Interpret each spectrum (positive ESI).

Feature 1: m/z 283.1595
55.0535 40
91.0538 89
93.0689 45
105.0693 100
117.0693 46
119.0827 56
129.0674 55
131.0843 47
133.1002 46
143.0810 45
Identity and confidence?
By mass alone: 91.0538 C7H7+, 55.0535 C4H7+. Retention time: 152 s.

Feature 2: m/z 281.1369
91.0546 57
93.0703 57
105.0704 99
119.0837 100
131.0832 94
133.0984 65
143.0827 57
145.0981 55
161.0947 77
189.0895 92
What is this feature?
C15H21O5+; most likely C15H20O5 as [M+H]+. No structure assigned. Retention time: 153 s.

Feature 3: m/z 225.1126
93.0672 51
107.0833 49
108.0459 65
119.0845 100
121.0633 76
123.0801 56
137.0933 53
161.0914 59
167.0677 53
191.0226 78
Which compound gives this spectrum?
Ion formula probably C12H17O4+. Much of the strong signal is not assigned to this ion. Retention time: 154 s.

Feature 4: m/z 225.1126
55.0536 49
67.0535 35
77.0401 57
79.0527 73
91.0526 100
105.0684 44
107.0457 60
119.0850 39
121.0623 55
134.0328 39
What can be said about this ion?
Ion formula probably C12H17O4+. A better scan would help confirm this. Retention time: 154 s.

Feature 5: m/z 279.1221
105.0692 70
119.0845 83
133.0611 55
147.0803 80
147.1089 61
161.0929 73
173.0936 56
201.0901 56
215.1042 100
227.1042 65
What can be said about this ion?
C15H19O5+; most likely C15H18O5 as [M+H]+. No structure assigned. Retention time: 155 s.

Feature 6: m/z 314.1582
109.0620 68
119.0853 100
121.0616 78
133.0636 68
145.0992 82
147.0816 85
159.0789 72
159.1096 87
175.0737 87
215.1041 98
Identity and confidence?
The ion is C15H24NO6+. Retention time: 156 s.

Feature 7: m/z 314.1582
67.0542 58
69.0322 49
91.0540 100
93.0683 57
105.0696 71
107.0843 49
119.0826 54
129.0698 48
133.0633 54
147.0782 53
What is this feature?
Ion formula probably C15H24NO6+. (p = 0.77). Retention time: 156 s.
Assigned peaks: 147.0782: C10H11O+ | 133.0633: C9H9O+ | 107.0843: C8H11+ | 105.0696: C8H9+ | 93.0683: C7H9+ | 91.0540: C7H7+ | 69.0322: C4H5O+ | 67.0542: C5H7+

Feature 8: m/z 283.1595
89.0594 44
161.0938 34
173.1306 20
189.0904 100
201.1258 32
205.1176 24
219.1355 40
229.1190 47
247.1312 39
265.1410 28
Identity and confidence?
By mass alone: 89.0594 C4H9O2+. Retention time: 158 s.

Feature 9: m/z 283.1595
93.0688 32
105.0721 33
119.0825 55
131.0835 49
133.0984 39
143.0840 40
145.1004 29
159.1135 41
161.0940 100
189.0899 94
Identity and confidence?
Unknown. Retention time: 159 s.

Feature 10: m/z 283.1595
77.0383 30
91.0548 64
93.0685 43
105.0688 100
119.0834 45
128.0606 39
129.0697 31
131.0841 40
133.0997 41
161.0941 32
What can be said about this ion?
By mass alone: 77.0383 C6H5+. Retention time: 159 s.

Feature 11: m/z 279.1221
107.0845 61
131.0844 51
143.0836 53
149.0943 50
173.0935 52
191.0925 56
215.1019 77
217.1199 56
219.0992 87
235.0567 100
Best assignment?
C15H19O5+; most likely C15H18O5 as [M+H]+. No structure assigned. Retention time: 159 s.

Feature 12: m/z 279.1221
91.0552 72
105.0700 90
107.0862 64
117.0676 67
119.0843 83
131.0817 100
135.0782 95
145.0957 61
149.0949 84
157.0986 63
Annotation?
C15H19O5+; most likely C15H18O5 as [M+H]+. No structure assigned. Much of the strong signal is not assigned to this ion. Retention time: 160 s.

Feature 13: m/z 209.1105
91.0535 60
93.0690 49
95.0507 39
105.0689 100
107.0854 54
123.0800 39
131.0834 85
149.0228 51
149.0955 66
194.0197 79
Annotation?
By mass alone: 107.0854 C8H11+. Retention time: 160 s.

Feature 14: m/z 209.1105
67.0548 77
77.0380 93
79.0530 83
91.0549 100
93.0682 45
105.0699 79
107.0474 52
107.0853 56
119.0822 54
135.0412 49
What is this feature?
By mass alone: 107.0853 C8H11+, 105.0699 C8H9+, 67.0548 C5H7+. Tentative formulas, best first: C11H17N2S+ (score 0.11, explains 56%). Retention time: 161 s.

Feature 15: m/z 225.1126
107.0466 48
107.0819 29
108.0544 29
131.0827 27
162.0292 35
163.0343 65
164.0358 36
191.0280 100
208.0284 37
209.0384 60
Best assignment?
Ion formula probably C12H17O4+. A better scan would help confirm this. Much of the strong signal is not assigned to this ion. Retention time: 161 s.

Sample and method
Source: Sarcandra hainanensis
Mass spectrometer: 6520B Q-TOF LC/MS
Sample: material: plant extract
Dataset: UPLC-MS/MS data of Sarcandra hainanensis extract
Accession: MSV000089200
